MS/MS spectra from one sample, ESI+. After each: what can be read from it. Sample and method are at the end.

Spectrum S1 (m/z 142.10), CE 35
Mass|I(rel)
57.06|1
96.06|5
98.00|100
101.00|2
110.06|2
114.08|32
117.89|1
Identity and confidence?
Best ion formula, uncertain: C6H12N3O+. This scan alone may not settle the call. Elutes at 14.6 min.

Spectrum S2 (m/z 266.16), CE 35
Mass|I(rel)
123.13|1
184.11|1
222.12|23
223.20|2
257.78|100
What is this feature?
Reads as multiply charged ion. This ion alone may not settle the call. Estimated probability 0.90. Elutes at 14.5 min.

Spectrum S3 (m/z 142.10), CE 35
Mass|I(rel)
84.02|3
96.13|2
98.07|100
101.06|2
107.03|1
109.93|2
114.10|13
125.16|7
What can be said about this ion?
Best ion formula, uncertain: C6H12N3O+. This scan alone may not settle the call. Elutes at 14.2 min.

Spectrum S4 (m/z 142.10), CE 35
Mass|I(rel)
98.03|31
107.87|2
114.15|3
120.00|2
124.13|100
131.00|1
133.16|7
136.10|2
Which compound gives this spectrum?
Best ion formula, uncertain: C6H12N3O+. This scan alone may not settle the call. Elutes at 14.7 min.

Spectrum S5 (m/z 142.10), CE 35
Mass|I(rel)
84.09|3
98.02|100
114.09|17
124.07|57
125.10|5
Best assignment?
Best ion formula, uncertain: C6H12N3O+. This scan alone may not settle the call. Elutes at 14.5 min.

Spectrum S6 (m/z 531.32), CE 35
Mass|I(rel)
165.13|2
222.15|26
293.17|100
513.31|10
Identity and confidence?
[M+H]+ of C28H42N4O6; best candidate, uncertain: Kukoamine A, O=C(CCc1ccc(O)c(O)c1)NCCCNCCCCNCCCNC(=O)CCc1ccc(O)c(O)c1. This scan alone may not settle the call. Estimated probability 0.52. Elutes at 14.6 min.
Structure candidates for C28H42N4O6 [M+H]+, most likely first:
- Kukoamine A, O=C(CCc1ccc(O)c(O)c1)NCCCNCCCCNCCCNC(=O)CCc1ccc(O)c(O)c1: 52%
- Kukoamine B, NCCCN(CCCCNCCCNC(=O)CCc1ccc(O)c(O)c1)C(=O)CCc1ccc(O)c(O)c1: 4%
- Kukoamine C, NCCCN(CCCCN(CCCN)C(=O)CCc1ccc(O)c(O)c1)C(=O)CCc1ccc(O)c(O)c1: 3%
- not listed: 41%

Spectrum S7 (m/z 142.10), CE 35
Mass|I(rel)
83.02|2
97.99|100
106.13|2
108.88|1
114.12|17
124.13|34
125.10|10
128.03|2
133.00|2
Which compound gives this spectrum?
Best ion formula, uncertain: C6H12N3O+. This scan alone may not settle the call. Elutes at 14.4 min.

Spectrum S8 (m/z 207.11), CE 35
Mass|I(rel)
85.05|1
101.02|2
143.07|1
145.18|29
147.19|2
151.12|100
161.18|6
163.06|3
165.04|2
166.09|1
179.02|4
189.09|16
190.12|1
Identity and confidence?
Best ion formula, uncertain: C11H15N2O2+. This ion alone may not settle the call. Estimated probability 0.88. Elutes at 14.2 min.

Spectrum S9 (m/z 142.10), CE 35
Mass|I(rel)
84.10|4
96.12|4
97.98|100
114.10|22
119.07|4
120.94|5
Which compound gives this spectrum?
Best ion formula, uncertain: C6H12N3O+. This scan alone may not settle the call. Elutes at 14.4 min.

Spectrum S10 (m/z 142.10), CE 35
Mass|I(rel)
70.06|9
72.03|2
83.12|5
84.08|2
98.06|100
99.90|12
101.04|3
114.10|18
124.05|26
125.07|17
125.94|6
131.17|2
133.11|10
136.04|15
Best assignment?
Best ion formula, uncertain: C6H12N3O+. This scan alone may not settle the call. Elutes at 14.4 min.

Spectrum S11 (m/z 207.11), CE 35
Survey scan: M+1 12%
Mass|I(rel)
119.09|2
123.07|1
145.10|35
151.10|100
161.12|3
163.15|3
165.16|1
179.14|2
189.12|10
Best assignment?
Best ion formula, uncertain: C11H15N2O2+. This ion alone may not settle the call. Elutes at 14.3 min.

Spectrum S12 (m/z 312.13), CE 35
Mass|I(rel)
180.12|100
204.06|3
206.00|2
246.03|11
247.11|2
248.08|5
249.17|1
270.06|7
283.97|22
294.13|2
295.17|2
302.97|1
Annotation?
Best ion formula, uncertain: C12H18N5O5+. This scan alone may not settle the call. Estimated probability 0.88. Elutes at 14.5 min.
Structure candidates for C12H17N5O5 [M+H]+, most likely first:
- N2,N2-Dimethylguanosine, CN(C)c1nc2c(ncn2C2OC(CO)C(O)C2O)c(=O)[nH]1: 26%
- OCCNc1ncnc2c1ncn2C1OC(CO)C(O)C1O: 4%
- CCNc1nc2c(ncn2C2OC(CO)C(O)C2O)c(=O)[nH]1: 3%
- not listed: 67%

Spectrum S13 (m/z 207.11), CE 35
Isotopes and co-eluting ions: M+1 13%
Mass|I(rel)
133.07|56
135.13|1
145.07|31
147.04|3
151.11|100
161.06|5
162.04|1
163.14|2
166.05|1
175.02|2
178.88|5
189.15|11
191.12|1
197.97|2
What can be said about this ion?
Best ion formula, uncertain: C11H15N2O2+. This ion alone may not settle the call. Estimated probability 0.84. Elutes at 14.4 min.

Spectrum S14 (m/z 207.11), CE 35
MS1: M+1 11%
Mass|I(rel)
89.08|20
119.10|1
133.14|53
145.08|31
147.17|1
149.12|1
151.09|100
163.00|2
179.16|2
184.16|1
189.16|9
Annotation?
Best ion formula, uncertain: C11H15N2O2+. This ion alone may not settle the call. Elutes at 14.2 min.

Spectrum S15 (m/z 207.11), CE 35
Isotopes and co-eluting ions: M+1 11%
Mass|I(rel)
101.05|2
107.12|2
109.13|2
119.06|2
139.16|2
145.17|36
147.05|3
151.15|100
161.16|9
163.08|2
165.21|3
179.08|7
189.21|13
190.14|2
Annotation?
Best ion formula, uncertain: C11H15N2O2+. This ion alone may not settle the call. Elutes at 14.4 min.

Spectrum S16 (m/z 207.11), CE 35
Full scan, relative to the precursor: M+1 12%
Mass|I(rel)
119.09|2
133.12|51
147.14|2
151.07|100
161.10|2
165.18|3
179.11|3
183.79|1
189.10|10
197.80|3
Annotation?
Best ion formula, uncertain: C11H15N2O2+. This ion alone may not settle the call. Elutes at 14.3 min.

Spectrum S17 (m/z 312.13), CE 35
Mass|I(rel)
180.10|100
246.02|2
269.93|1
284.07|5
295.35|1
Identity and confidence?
Best ion formula, uncertain: C12H18N5O5+. This scan alone may not settle the call. Estimated probability 0.88. Elutes at 14.5 min.
Structure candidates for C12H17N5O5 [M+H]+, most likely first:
- N2,N2-Dimethylguanosine, CN(C)c1nc2c(ncn2C2OC(CO)C(O)C2O)c(=O)[nH]1: 26%
- OCCNc1ncnc2c1ncn2C1OC(CO)C(O)C1O: 4%
- CCNc1nc2c(ncn2C2OC(CO)C(O)C2O)c(=O)[nH]1: 3%
- not listed: 67%

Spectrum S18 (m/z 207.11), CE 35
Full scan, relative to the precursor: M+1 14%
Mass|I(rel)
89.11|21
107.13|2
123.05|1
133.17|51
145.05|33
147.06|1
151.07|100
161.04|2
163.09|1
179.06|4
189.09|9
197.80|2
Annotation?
Best ion formula, uncertain: C11H15N2O2+. This ion alone may not settle the call. Elutes at 14.4 min.

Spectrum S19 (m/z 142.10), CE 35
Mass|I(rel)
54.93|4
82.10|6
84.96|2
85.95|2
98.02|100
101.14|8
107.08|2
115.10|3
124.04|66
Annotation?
Best ion formula, uncertain: C6H12N3O+. This scan alone may not settle the call. Elutes at 14.5 min.

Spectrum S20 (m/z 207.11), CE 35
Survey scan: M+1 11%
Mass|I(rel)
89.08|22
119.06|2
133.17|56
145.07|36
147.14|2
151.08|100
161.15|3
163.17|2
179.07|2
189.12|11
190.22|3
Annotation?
Best ion formula, uncertain: C11H15N2O2+. This ion alone may not settle the call. Elutes at 14.3 min.

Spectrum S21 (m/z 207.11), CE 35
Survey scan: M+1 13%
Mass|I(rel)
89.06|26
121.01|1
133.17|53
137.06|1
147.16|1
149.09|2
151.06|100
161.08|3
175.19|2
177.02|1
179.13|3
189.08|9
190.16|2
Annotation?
Best ion formula, uncertain: C11H15N2O2+. This ion alone may not settle the call. Estimated probability 0.70. Elutes at 14.3 min.

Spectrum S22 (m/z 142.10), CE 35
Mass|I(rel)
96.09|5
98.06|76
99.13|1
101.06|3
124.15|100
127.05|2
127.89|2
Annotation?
Best ion formula, uncertain: C6H12N3O+. This scan alone may not settle the call. Elutes at 14.6 min.

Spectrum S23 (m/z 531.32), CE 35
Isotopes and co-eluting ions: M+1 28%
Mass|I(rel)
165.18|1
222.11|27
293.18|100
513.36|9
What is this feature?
[M+H]+ of C28H42N4O6; a weak lead is Kukoamine A, O=C(CCc1ccc(O)c(O)c1)NCCCNCCCCNCCCNC(=O)CCc1ccc(O)c(O)c1 or something close to it. Estimated probability 0.67. Elutes at 14.6 min.
Structure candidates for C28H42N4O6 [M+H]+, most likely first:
- Kukoamine A, O=C(CCc1ccc(O)c(O)c1)NCCCNCCCCNCCCNC(=O)CCc1ccc(O)c(O)c1: 32%
- Kukoamine B, NCCCN(CCCCNCCCNC(=O)CCc1ccc(O)c(O)c1)C(=O)CCc1ccc(O)c(O)c1: 17%
- not listed: 51%

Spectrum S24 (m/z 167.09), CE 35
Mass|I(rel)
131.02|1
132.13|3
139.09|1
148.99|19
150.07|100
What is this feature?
Best ion formula, uncertain: C9H12NO2+. The selected precursor is its M+1 isotope peak. Elutes at 14.3 min.

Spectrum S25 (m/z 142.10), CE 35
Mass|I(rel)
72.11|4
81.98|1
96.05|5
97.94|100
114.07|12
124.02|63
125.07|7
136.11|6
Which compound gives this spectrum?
Best ion formula, uncertain: C6H12N3O+. This scan alone may not settle the call. Elutes at 14.6 min.

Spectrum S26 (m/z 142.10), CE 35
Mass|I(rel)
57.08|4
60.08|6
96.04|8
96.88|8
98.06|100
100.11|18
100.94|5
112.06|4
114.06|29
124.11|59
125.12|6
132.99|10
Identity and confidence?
Best ion formula, uncertain: C6H12N3O+. This scan alone may not settle the call. Elutes at 14.4 min.

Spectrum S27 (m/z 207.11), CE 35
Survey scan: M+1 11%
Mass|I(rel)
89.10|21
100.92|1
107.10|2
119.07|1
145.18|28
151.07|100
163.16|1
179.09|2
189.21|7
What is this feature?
Best ion formula, uncertain: C11H15N2O2+. This ion alone may not settle the call. Elutes at 14.2 min.

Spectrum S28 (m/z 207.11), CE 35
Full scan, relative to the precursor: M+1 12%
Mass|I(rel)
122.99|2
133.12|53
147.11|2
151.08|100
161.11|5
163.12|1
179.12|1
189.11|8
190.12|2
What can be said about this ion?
Best ion formula, uncertain: C11H15N2O2+. This ion alone may not settle the call. Estimated probability 0.88. Elutes at 14.2 min.

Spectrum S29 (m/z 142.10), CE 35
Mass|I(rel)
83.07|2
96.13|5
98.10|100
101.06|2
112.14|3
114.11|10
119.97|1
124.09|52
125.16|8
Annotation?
Best ion formula, uncertain: C6H12N3O+. This scan alone may not settle the call. Elutes at 14.5 min.

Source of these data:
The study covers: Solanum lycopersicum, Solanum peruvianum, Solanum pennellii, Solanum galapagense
Mass spectrometer: LTQ-FT (Thermo Fisher Scientific)
This injection: tissue: fruit; organism: Solanum peruvianum; cultivar: LA3858
Data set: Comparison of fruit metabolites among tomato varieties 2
